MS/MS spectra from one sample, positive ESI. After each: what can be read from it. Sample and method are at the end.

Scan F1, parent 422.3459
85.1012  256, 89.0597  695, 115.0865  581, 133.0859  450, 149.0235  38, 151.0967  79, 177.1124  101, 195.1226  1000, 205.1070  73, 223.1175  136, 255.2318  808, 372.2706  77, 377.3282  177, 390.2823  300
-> Ion C22H48NO6+, likely [M+NH4]+ of C22H44O6; structure open. This scan alone may not settle the call. Estimated probability 0.83. RT 13.2 min.
Peak assignments: 85.1012 = C6H13+; 151.0967 = C6H15O4+; 195.1226 = C8H19O5+; 205.1070 = C9H17O5+; 223.1175 = C9H19O6+; 377.3282 = C21H45O5+ loss of CH3NO
Ranked candidates for C22H44O6 [M+NH4]+: CCCCCCCCCCCCCOCCOCCOCCOCCOC=O (in silico): 0.10; not listed: 0.90

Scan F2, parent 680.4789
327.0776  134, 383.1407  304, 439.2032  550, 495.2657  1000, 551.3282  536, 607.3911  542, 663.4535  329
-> [M+NH4]+ of C42H63O4P, probably Tris(2,4-di-tert-butylphenyl)phosphate, CC(C)(C)c1ccc(OP(=O)(Oc2ccc(C(C)(C)C)cc2C(C)(C)C)Oc2ccc(C(C)(C)C)cc2C(C)(C)C)c(C(C)(C)C)c1. Class: Organic phosphoric acids and derivatives. Estimated probability 0.84. RT 13.2 min.
Peak assignments: 327.0776 = C18H16O4P+; 383.1407 = C22H24O4P+; 439.2032 = C26H32O4P+; 495.2657 = C30H40O4P+; 551.3282 = C34H48O4P+; 607.3911 = C38H56O4P+ loss of C4H11N; 663.4535 = C42H64O4P+ loss of NH3
Ranked candidates for C42H63O4P [M+NH4]+: Tris(2,4-di-tert-butylphenyl)phosphate, CC(C)(C)c1ccc(OP(=O)(Oc2ccc(C(C)(C)C)cc2C(C)(C)C)Oc2ccc(C(C)(C)C)cc2C(C)(C)C)c(C(C)(C)C)c1: 0.84; not listed: 0.16

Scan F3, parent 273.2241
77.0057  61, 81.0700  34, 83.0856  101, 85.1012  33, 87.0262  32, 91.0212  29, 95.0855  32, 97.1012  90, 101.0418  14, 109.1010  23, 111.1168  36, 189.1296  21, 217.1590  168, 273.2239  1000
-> Ion C16H33OS+, likely [M+H]+ of C16H32OS; structure open. This scan alone may not settle the call. Estimated probability 0.81. RT 13.2 min.
Peak assignments: 77.0057 = C2H5OS+; 81.0700 = C6H9+; 83.0856 = C6H11+; 85.1012 = C6H13+; 87.0262 = C4H7S+; 91.0212 = C3H7OS+; 95.0855 = C7H11+; 97.1012 = C7H13+; 101.0418 = C5H9S+; 109.1010 = C8H13+; 111.1168 = C8H15+; 189.1296 = C10H21OS+ loss of C6H12; 273.2239 = C16H33OS+ precursor

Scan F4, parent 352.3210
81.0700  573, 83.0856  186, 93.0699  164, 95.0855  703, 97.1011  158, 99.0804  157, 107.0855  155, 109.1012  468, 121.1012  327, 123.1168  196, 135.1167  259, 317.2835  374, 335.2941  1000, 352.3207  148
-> Ion C22H42NO2+, likely [M+NH4]+ of C22H38O2; structure open. Estimated probability 0.76. RT 13.2 min.
Peak assignments: 81.0700 = C6H9+; 83.0856 = C6H11+; 93.0699 = C7H9+; 95.0855 = C7H11+; 97.1011 = C7H13+; 99.0804 = C6H11O+; 107.0855 = C8H11+; 109.1012 = C8H13+; 121.1012 = C9H13+; 123.1168 = C9H15+; 135.1167 = C10H15+; 317.2835 = C22H37O+ loss of H2O + NH3; 335.2941 = C22H39O2+ loss of NH3; 352.3207 = C22H42NO2+ precursor

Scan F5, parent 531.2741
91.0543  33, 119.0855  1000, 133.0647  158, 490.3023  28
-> Fragments with one fitting formula: 119.0855 C9H11+. Tentative formulas, best first: C33H39O6+ (score 0.26, explains 92%). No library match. RT 13.2 min.

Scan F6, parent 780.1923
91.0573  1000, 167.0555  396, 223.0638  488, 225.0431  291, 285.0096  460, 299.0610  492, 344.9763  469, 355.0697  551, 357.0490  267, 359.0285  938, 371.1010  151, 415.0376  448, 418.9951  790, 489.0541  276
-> Likely siloxane background ion. Estimated probability 0.95. RT 13.2 min.

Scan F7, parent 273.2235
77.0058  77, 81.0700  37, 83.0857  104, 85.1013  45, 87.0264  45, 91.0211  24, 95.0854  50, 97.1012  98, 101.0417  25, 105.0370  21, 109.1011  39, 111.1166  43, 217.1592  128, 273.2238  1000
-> Ion C16H33OS+, likely [M+H]+ of C16H32OS; structure open. This scan alone may not settle the call. Estimated probability 0.72. RT 13.3 min.
Peak assignments: 77.0058 = C2H5OS+; 81.0700 = C6H9+; 83.0857 = C6H11+; 85.1013 = C6H13+; 87.0264 = C4H7S+; 91.0211 = C3H7OS+; 95.0854 = C7H11+; 97.1012 = C7H13+; 101.0417 = C5H9S+; 105.0370 = C4H9OS+; 109.1011 = C8H13+; 111.1166 = C8H15+; 273.2238 = C16H33OS+ precursor

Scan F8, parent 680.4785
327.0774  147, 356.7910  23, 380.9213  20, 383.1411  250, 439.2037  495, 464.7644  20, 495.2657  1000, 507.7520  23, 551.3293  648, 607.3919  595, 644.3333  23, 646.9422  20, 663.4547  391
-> [M+NH4]+ of C42H63O4P, probably Tris(2,4-di-tert-butylphenyl)phosphate, CC(C)(C)c1ccc(OP(=O)(Oc2ccc(C(C)(C)C)cc2C(C)(C)C)Oc2ccc(C(C)(C)C)cc2C(C)(C)C)c(C(C)(C)C)c1. Estimated probability 0.84. RT 13.3 min.
Peak assignments: 327.0774 = C18H16O4P+; 383.1411 = C22H24O4P+; 439.2037 = C26H32O4P+; 495.2657 = C30H40O4P+; 551.3293 = C34H48O4P+; 607.3919 = C38H56O4P+ loss of C4H11N; 663.4547 = C42H64O4P+ loss of NH3
Ranked candidates for C42H63O4P [M+NH4]+: Tris(2,4-di-tert-butylphenyl)phosphate, CC(C)(C)c1ccc(OP(=O)(Oc2ccc(C(C)(C)C)cc2C(C)(C)C)Oc2ccc(C(C)(C)C)cc2C(C)(C)C)c(C(C)(C)C)c1: 0.84; not listed: 0.16

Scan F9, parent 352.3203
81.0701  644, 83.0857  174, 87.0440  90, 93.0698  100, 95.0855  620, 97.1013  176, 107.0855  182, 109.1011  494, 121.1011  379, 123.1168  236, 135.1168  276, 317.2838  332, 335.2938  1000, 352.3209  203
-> Ion C22H42NO2+, likely [M+NH4]+ of C22H38O2; structure open. Estimated probability 0.76. RT 13.3 min.
Peak assignments: 81.0701 = C6H9+; 83.0857 = C6H11+; 87.0440 = C4H7O2+; 93.0698 = C7H9+; 95.0855 = C7H11+; 97.1013 = C7H13+; 107.0855 = C8H11+; 109.1011 = C8H13+; 121.1011 = C9H13+; 123.1168 = C9H15+; 135.1168 = C10H15+; 317.2838 = C22H37O+ loss of H2O + NH3; 335.2938 = C22H39O2+ loss of NH3; 352.3209 = C22H42NO2+ precursor

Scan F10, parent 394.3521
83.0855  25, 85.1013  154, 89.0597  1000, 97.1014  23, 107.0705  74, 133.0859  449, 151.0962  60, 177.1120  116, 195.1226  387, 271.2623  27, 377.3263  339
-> Ion C21H48NO5+, likely [M+NH4]+ of C21H44O5; structure open. This scan alone may not settle the call. Estimated probability 0.90. RT 13.3 min.
Peak assignments: 85.1013 = C6H13+; 107.0705 = C4H11O3+; 151.0962 = C6H15O4+; 195.1226 = C8H19O5+; 377.3263 = C21H45O5+ loss of NH3
Ranked candidates for C21H44O5 [M+NH4]+: 2-[2-[2-(2-tridecoxyethoxy)ethoxy]ethoxy]ethanol, CCCCCCCCCCCCCOCCOCCOCCOCCO: 0.12; 2-[2-[2-(2-tridecan-7-yloxyethoxy)ethoxy]ethoxy]ethanol, CCCCCCC(CCCCCC)OCCOCCOCCOCCO: 0.06; CCCCCCCCCCCC(C)OCCOCCOCCOCCO (in silico): 0.04; not listed: 0.78

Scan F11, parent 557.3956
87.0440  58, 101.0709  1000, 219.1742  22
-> Fragments with one fitting formula: 101.0709 C4H9N2O+, 87.0440 C4H7O2+. Tentative formulas, best first: C33H53N2O5+ (score 0.31, explains 88%). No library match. RT 13.3 min.

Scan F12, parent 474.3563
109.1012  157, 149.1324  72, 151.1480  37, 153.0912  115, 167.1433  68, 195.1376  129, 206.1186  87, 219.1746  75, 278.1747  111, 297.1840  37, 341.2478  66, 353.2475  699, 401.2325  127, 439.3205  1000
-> Ion C29H48NO4+, likely [M+NH4]+ of C29H44O4; structure open. Estimated probability 0.84. RT 13.4 min.
Peak assignments: 109.1012 = C8H13+; 149.1324 = C11H17+; 153.0912 = C9H13O2+; 167.1433 = C11H19O+; 195.1376 = C12H19O2+; 206.1186 = C12H16NO2+; 219.1746 = C15H23O+; 278.1747 = C16H24NO3+; 341.2478 = C23H33O2+; 439.3205 = C29H43O3+ loss of H2O + NH3

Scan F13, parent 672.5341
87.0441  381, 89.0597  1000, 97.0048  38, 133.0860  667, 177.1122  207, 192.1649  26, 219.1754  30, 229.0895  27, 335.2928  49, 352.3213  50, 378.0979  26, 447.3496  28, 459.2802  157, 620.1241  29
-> Fragments with one fitting formula: 89.0597 C4H9O2+, 87.0441 C4H7O2+. Commonly read as 89.0597 (polyethylene glycol unit), though other structures fit. No confident formula. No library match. RT 13.5 min.

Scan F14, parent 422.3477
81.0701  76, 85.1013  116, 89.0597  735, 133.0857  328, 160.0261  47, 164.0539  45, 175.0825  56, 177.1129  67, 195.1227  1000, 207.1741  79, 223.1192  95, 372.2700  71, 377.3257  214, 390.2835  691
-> Ion C22H48NO6+, likely [M+NH4]+ of C22H44O6; structure open. Estimated probability 0.90. RT 13.5 min.
Peak assignments: 81.0701 = C6H9+; 85.1013 = C6H13+; 195.1227 = C8H19O5+; 207.1741 = C14H23O+; 377.3257 = C21H45O5+ loss of CH3NO
Ranked candidates for C22H44O6 [M+NH4]+: CCCCCCCCCCCCCOCCOCCOCCOCCOC=O (in silico): 0.12; not listed: 0.88

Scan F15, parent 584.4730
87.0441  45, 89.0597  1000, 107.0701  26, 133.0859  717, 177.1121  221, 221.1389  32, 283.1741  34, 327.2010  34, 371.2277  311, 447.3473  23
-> [M+NH4]+ of C30H62O9; a weak lead is CCCCCCCCCCCCCCOCCOCCOCCOCCOCCOCCOCCOCCO or something close to it. Class: Organooxygen compounds. Estimated probability 0.60. RT 13.5 min.
Peak assignments: 87.0441 = C4H7O2+; 89.0597 = C4H9O2+; 133.0859 = C6H13O3+; 177.1121 = C8H17O4+; 371.2277 = C16H35O9+
Ranked candidates for C30H62O9 [M+NH4]+: CCCCCCCCCCCCCCOCCOCCOCCOCCOCCOCCOCCOCCO: 0.60; not listed: 0.40

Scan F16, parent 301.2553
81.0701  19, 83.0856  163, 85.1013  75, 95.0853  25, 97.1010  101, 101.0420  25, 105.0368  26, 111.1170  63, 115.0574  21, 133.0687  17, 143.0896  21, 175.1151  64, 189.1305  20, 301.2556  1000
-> Ion C18H37OS+, likely [M+H]+ of C18H36OS; structure open. Estimated probability 0.72. RT 13.5 min.
Peak assignments: 81.0701 = C6H9+; 83.0856 = C6H11+; 85.1013 = C6H13+; 95.0853 = C7H11+; 97.1010 = C7H13+; 101.0420 = C5H9S+; 105.0368 = C4H9OS+; 111.1170 = C8H15+; 115.0574 = C6H11S+; 133.0687 = C6H13OS+; 143.0896 = C8H15S+; 175.1151 = C9H19OS+; 189.1305 = C10H21OS+; 301.2556 = C18H37OS+ precursor

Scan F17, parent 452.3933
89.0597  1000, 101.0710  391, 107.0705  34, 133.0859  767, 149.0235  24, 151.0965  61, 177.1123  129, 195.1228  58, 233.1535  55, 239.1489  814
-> [M+NH4]+ of C24H50O6; probably CCCCCCCCCCCCCCOCCOCCOCCOCCOCCO or a near isomer. Estimated probability 0.74. RT 13.5 min.
Peak assignments: 151.0965 = C6H15O4+; 195.1228 = C8H19O5+; 239.1489 = C10H23O6+
Ranked candidates for C24H50O6 [M+NH4]+: CCCCCCCCCCCCCCOCCOCCOCCOCCOCCO: 0.74; not listed: 0.26

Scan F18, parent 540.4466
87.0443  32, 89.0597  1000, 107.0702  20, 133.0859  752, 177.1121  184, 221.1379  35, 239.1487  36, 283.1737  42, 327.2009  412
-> [M+NH4]+ of C28H58O8; a weak lead is CCCCCCCCCCCCCCOCCOCCOCCOCCOCCOCCOCCO or something close to it. Class: Organooxygen compounds. Estimated probability 0.61. RT 13.5 min.
Peak assignments: 283.1737 = C12H27O7+; 327.2009 = C14H31O8+
Ranked candidates for C28H58O8 [M+NH4]+: CCCCCCCCCCCCCCOCCOCCOCCOCCOCCOCCOCCO: 0.61; not listed: 0.39

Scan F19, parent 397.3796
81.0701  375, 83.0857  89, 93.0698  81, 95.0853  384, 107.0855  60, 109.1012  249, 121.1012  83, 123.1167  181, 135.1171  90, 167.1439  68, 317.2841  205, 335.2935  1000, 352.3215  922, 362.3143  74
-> Losses from the precursor: C2H7N to 352.3215. Fragments with one fitting formula: 167.1439 C11H19O+, 135.1171 C10H15+, 123.1167 C9H15+, 121.1012 C9H13+, 109.1012 C8H13+, 107.0855 C8H11+, 95.0853 C7H11+, 93.0698 C7H9+, 83.0857 C6H11+, 81.0701 C6H9+. Tentative formulas, best first: C24H49N2O2+ (score 0.11, explains 69%). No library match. RT 13.5 min.

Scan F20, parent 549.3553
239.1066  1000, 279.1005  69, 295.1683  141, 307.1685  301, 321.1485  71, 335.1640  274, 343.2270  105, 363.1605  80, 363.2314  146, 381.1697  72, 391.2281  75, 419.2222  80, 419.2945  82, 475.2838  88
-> Ion C35H49O5+, likely [M+H]+ of C35H48O5; structure open. Estimated probability 0.80. RT 13.5 min.
Peak assignments: 239.1066 = C16H15O2+; 279.1005 = C18H15O3+; 295.1683 = C20H23O2+; 307.1685 = C21H23O2+; 321.1485 = C21H21O3+; 335.1640 = C22H23O3+; 343.2270 = C22H31O3+; 363.1605 = C23H23O4+; 363.2314 = C25H31O2+; 381.1697 = C23H25O5+; 391.2281 = C26H31O3+; 419.2222 = C27H31O4+; 419.2945 = C29H39O2+; 475.2838 = C31H39O4+ loss of C4H10O

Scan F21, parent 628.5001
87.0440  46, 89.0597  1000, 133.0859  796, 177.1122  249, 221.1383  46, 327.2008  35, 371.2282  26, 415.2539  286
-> [M+NH4]+ of C32H66O10; a weak lead is CCCCCCCCCCCCCCOCCOCCOCCOCCOCCOCCOCCOCCOCCO or something close to it. Estimated probability 0.66. RT 13.6 min.
Peak assignments: 87.0440 = C4H7O2+; 89.0597 = C4H9O2+; 133.0859 = C6H13O3+; 177.1122 = C8H17O4+; 221.1383 = C10H21O5+; 415.2539 = C18H39O10+
Ranked candidates for C32H66O10 [M+NH4]+: CCCCCCCCCCCCCCOCCOCCOCCOCCOCCOCCOCCOCCOCCO: 0.66; not listed: 0.34

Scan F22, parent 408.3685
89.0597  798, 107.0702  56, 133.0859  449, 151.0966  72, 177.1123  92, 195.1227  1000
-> [M+NH4]+ of C22H46O5; a weak lead is 2-[2-[2-(2-tetradecoxyethoxy)ethoxy]ethoxy]ethanol, CCCCCCCCCCCCCCOCCOCCOCCOCCO or something close to it. Class: Organooxygen compounds. Estimated probability 0.65. RT 13.6 min.
Peak assignments: 107.0702 = C4H11O3+; 151.0966 = C6H15O4+; 195.1227 = C8H19O5+
Ranked candidates for C22H46O5 [M+NH4]+: 2-[2-[2-(2-tetradecoxyethoxy)ethoxy]ethoxy]ethanol, CCCCCCCCCCCCCCOCCOCCOCCOCCO: 0.65; not listed: 0.35

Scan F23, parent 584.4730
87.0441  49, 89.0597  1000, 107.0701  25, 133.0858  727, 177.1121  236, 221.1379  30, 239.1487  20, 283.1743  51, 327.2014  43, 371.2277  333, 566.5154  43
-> [M+NH4]+ of C30H62O9; a weak lead is CCCCCCCCCCCCCCOCCOCCOCCOCCOCCOCCOCCOCCO or something close to it. Estimated probability 0.60. RT 13.6 min.
Peak assignments: 87.0441 = C4H7O2+; 89.0597 = C4H9O2+; 133.0858 = C6H13O3+; 177.1121 = C8H17O4+; 283.1743 = C12H27O7+; 327.2014 = C14H31O8+; 371.2277 = C16H35O9+
Ranked candidates for C30H62O9 [M+NH4]+: CCCCCCCCCCCCCCOCCOCCOCCOCCOCCOCCOCCOCCO: 0.60; not listed: 0.40

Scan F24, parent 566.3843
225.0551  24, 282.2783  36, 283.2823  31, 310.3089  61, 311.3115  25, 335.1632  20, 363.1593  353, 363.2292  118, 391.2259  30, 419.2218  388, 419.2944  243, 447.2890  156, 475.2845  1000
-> Best ion formula, uncertain: C35H52NO5+. Another ion of the same compound would help confirm this. Some main peaks are unassigned, so the spectrum may be mixed. RT 13.6 min.

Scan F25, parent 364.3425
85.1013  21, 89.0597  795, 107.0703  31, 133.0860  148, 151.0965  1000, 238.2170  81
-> [M+NH4]+ of C20H42O4; a weak lead is 2-[2-(2-tetradecoxyethoxy)ethoxy]ethanol, CCCCCCCCCCCCCCOCCOCCOCCO or something close to it. Class: Organooxygen compounds. Estimated probability 0.60. RT 13.6 min.
Peak assignments: 151.0965 = C6H15O4+
Ranked candidates for C20H42O4 [M+NH4]+: 2-[2-(2-tetradecoxyethoxy)ethoxy]ethanol, CCCCCCCCCCCCCCOCCOCCOCCO: 0.60; not listed: 0.40

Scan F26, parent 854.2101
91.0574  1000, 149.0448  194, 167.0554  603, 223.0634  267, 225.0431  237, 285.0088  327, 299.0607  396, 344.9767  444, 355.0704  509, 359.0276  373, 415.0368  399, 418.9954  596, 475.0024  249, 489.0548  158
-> Likely siloxane background ion. Estimated probability 0.95. RT 13.6 min.

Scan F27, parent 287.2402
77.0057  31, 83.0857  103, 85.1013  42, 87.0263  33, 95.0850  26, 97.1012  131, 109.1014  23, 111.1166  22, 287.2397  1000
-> Ion C17H35OS+, likely [M+H]+ of C17H34OS; structure open. Estimated probability 0.87. RT 13.6 min.
Peak assignments: 77.0057 = C2H5OS+; 83.0857 = C6H11+; 85.1013 = C6H13+; 87.0263 = C4H7S+; 95.0850 = C7H11+; 97.1012 = C7H13+; 109.1014 = C8H13+; 111.1166 = C8H15+; 287.2397 = C17H35OS+ precursor

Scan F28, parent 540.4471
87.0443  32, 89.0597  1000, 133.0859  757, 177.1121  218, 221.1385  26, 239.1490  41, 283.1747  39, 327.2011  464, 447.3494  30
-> [M+NH4]+ of C28H58O8; a weak lead is CCCCCCCCCCCCCCOCCOCCOCCOCCOCCOCCOCCO or something close to it. Estimated probability 0.61. RT 13.6 min.
Peak assignments: 239.1490 = C10H23O6+; 327.2011 = C14H31O8+
Ranked candidates for C28H58O8 [M+NH4]+: CCCCCCCCCCCCCCOCCOCCOCCOCCOCCOCCOCCO: 0.61; not listed: 0.39

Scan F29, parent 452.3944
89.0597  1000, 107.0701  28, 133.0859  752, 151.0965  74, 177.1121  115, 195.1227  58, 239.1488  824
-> [M+NH4]+ of C24H50O6; probably CCCCCCCCCCCCCCOCCOCCOCCOCCOCCO or a near isomer. Class: Organooxygen compounds. Estimated probability 0.75. RT 13.6 min.
Peak assignments: 151.0965 = C6H15O4+; 195.1227 = C8H19O5+; 239.1488 = C10H23O6+
Ranked candidates for C24H50O6 [M+NH4]+: CCCCCCCCCCCCCCOCCOCCOCCOCCOCCO: 0.75; not listed: 0.25
